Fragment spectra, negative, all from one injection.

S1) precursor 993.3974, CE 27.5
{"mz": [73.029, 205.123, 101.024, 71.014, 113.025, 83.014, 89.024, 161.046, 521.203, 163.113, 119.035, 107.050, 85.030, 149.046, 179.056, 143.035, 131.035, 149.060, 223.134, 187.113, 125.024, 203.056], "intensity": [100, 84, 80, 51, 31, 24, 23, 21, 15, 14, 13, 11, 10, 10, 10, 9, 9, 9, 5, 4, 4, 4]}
Small ions: 163.113 C11H15O-, 161.046 C6H9O5-, 149.046 C5H9O5-, 143.035 C6H7O4-, 131.035 C5H7O4-, 119.035 C4H7O4-, 113.025 C5H5O3-, 107.050 C7H7O-, 101.024 C4H5O3-, 89.024 C3H5O3-, 85.030 C4H5O2-, 83.014 C4H3O2-, 73.029 C3H5O2-, 71.014 C3H3O2-.

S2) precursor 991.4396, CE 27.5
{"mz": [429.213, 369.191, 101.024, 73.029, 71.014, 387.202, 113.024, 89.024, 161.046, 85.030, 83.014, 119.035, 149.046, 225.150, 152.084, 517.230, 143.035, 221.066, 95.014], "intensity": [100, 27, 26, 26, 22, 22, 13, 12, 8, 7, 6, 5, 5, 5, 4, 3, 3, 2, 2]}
Small ions: 161.046 C6H9O5-, 119.035 C4H7O4-, 113.024 C5H5O3-, 101.024 C4H5O3-, 89.024 C3H5O3-, 85.030 C4H5O2-, 83.014 C4H3O2-, 73.029 C3H5O2-, 71.014 C3H3O2-.

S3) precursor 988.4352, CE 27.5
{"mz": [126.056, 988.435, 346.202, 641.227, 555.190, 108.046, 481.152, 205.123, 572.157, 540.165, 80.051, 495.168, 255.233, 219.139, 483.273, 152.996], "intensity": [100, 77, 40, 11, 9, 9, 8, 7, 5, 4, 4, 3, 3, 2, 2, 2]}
Small ions: 126.056 C6H8NO2-, 108.046 C6H6NO-.

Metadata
Study organism: Sagittaria trifolia
Instrument: Q Exactive
Study: Reference metabolome of Sagittaria trifolia, several tissues, redundant spectra removed
